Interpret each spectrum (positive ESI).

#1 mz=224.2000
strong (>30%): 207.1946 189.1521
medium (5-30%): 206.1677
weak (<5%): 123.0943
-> The ion is C14H26NO+. This scan alone may not settle the call. Much of the strong signal is not assigned to this ion. RT 6.3 min.

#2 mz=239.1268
strong (>30%): 239.1281 [C13H19O4+ precursor] 193.0857 [C11H13O3+ (loss of C2H6O)] 127.0724 221.1408 211.0961 [C11H15O4+ (loss of C2H4)] 220.1416
medium (5-30%): 123.0801 [C8H11O+] 221.1587 121.1010 [C9H13+] 221.1172 [C13H17O3+ (loss of H2O)] 179.1427 133.0858 [C6H13O3+] 105.0333 [C7H5O+] 167.0704 [C9H11O3+ (loss of C4H8O)] 203.1432 163.1115 [C11H15O+ (loss of C2H4O3)] 181.1225 [C11H17O2+ (loss of C2H2O2)] 113.0596 [C6H9O2+]
-> C13H19O4+; most likely C13H18O4 as [M+H]+. No structure assigned. Confidence 0.73. RT 6.4 min.

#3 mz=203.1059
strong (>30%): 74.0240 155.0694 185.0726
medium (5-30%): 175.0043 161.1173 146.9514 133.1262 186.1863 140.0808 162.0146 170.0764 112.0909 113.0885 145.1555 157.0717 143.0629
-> Ion formula probably C13H15O2+. This scan alone may not settle the call. Much of the strong signal is not assigned to this ion. RT 6.5 min.

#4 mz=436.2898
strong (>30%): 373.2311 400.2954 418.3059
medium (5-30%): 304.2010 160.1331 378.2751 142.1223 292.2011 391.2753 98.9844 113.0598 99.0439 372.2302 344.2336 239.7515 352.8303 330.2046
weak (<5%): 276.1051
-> Small ions: 160.1331 C8H18NO2+, 142.1223 C8H16NO+, 113.0598 C6H9O2+, 99.0439 C5H7O2+. No confident formula. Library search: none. RT 6.5 min.

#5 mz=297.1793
strong (>30%): 140.1432 [C9H18N+] 123.1165 [C9H15+] 224.2007
medium (5-30%): 280.2622 95.0851 [C7H11+] 109.1010 [C8H13+] 102.0910 [C5H12NO+] 196.0968 [C10H14NO3+] 208.0958 [C11H14NO3+ (loss of C4H11NO)] 135.1170 [C10H15+] 225.1465 262.2249 158.1536 [C9H20NO+] 161.1318 [C12H17+] 127.1117 [C8H15O+] 136.1200 96.0886 253.1909 [C14H25N2O2+ (loss of CO2)]
-> Ion formula probably C15H25N2O4+. This scan alone may not settle the call. Confidence 0.69. RT 6.6 min.

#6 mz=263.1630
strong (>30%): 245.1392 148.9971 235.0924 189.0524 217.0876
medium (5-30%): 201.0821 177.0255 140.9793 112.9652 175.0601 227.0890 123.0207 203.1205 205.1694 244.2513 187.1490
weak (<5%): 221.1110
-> The ion is C16H23O3+. This scan alone may not settle the call. Much of the strong signal is not assigned to this ion. RT 6.9 min.

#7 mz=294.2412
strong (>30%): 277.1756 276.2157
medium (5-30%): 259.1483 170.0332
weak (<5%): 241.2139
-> Ion formula probably C18H32NO2+. This scan alone may not settle the call. Much of the strong signal is not assigned to this ion. RT 7.0 min.

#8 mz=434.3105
strong (>30%): 376.2589 [C21H34N3O3+ (loss of C2H6N2)] 434.3114 [C23H40N5O3+ precursor]
medium (5-30%): 292.2021 [C16H26N3O2+]
-> C23H40N5O3+; most likely C23H39N5O3 as [M+H]+. No structure assigned. This scan alone may not settle the call. Confidence 0.71. RT 7.0 min.

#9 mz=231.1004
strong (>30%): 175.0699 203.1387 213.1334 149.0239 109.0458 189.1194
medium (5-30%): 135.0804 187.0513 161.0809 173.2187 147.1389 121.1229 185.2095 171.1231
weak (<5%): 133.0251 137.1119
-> Ion formula probably C14H15O3+. Much of the strong signal is not assigned to this ion. RT 7.5 min.

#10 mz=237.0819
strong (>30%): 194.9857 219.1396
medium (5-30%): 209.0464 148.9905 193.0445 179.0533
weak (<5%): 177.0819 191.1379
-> Reads as calcium adduct ion (CaC8H21O3S+). This scan alone may not settle the call. Confidence 0.70. RT 7.9 min.

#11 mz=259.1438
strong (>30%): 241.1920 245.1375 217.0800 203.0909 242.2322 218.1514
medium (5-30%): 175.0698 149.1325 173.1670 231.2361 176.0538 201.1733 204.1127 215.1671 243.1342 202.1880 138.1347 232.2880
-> Small ions: 149.1325 C11H17+. No confident formula. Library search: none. RT 8.3 min.

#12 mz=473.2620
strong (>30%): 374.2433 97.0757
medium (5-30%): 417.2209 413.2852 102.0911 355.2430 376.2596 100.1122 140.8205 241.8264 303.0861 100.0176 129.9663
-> Small ions: 102.0911 C5H12NO+, 100.1122 C6H14N+, 97.0757 C5H9N2+. No confident formula. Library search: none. RT 8.5 min.

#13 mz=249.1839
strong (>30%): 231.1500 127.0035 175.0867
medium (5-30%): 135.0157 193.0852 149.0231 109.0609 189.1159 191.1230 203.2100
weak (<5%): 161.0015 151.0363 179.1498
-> The ion is C16H25O2+. This scan alone may not settle the call. Much of the strong signal is not assigned to this ion. RT 8.8 min.

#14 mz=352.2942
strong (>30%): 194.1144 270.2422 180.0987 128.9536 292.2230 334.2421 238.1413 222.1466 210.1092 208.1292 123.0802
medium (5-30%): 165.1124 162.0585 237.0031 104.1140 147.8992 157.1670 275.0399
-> Ion formula probably C20H38N3O2+. This scan alone may not settle the call. RT 8.8 min.

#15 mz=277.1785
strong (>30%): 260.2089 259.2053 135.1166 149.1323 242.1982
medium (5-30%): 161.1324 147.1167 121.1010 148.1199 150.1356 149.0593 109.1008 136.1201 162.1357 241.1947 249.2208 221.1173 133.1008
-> C17H25O3+; most likely C17H24O3 as [M+H]+. No structure assigned. RT 8.8 min.

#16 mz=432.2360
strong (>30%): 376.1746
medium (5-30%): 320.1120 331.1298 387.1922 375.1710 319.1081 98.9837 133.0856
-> Neutral losses: C4H8 to 376.1746. Small ions: 133.0856 C6H13O3+. No confident formula. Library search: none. RT 9.0 min.

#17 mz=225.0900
strong (>30%): 197.0959 [C14H13O+ (loss of CO)]
medium (5-30%): 225.0908 [C15H13O2+ precursor] 165.0697 [C13H9+ (loss of C2H4O2)] 105.0332 [C7H5O+]
-> Tentatively methyl 2-hydroxy-2,2-diphenylacetate, COC(=O)C(O)(c1ccccc1)c1ccccc1 (C15H14O3, [M+H-H2O]+). Confidence 0.69. RT 9.2 min.
Chance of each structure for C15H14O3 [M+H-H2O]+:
  methyl 2-hydroxy-2,2-diphenylacetate, COC(=O)C(O)(c1ccccc1)c1ccccc1: 0.69
  not listed: 0.31

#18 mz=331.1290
strong (>30%): 175.0153 [C6H8O4P+] 331.1300 [C15H24O6P+ precursor]
medium (5-30%): 231.0779 [C10H16O4P+] 275.0677 [C11H16O6P+ (loss of C4H8)] 227.0465 [C10H12O4P+] 101.0594 [C5H9O2+]
-> Ion formula probably C15H24O6P+. Confidence 0.50. RT 9.4 min.
Chance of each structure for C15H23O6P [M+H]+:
  CCCCOP(=O)(OCC1(CO)COC1)Oc1ccccc1 (in silico): 0.15
  not listed: 0.85

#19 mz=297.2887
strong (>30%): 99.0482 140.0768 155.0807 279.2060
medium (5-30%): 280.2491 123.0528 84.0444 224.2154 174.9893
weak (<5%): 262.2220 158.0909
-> The ion is C18H37N2O+. This scan alone may not settle the call. Much of the strong signal is not assigned to this ion. RT 9.4 min.

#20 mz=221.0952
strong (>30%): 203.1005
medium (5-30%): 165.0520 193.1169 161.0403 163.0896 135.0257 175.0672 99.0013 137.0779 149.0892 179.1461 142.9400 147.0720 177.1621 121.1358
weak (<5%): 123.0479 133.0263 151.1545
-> The ion is C16H13O+. This scan alone may not settle the call. Much of the strong signal is not assigned to this ion. RT 9.6 min.

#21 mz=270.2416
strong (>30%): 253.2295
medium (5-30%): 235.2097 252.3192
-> Ion formula probably C16H32NO2+. Much of the strong signal is not assigned to this ion. RT 9.7 min.

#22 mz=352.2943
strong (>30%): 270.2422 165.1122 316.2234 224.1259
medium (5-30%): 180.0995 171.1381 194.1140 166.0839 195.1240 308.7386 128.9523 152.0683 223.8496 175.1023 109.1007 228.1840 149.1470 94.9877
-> The ion is C20H38N3O2+. This scan alone may not settle the call. RT 9.9 min.

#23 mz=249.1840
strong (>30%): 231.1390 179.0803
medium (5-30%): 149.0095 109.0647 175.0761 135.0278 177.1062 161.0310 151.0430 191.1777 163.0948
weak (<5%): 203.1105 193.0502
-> The ion is C16H25O2+. This scan alone may not settle the call. Much of the strong signal is not assigned to this ion. RT 9.9 min.

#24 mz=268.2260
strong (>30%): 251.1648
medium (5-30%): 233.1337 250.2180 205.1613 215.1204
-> Ion formula probably C16H30NO2+. Much of the strong signal is not assigned to this ion. RT 10.1 min.

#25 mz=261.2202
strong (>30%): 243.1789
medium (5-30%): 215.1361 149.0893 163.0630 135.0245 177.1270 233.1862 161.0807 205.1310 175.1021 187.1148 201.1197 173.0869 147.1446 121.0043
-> Ion formula probably C18H29O+. This scan alone may not settle the call. Much of the strong signal is not assigned to this ion. RT 10.3 min.

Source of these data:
Organism or sample type: Homo sapiens
Instrument: LTQ Orbitrap Velos
Study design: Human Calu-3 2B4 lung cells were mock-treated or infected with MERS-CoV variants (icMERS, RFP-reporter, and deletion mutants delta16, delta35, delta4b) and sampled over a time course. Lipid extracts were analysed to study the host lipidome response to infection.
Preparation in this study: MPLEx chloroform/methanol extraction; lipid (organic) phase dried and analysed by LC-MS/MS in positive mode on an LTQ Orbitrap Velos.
Treatment: icMERS-CoV infection
Time: 18 hours
Material: Calu-3 2B4 cells
Method: lipidomics, positive mode
Project: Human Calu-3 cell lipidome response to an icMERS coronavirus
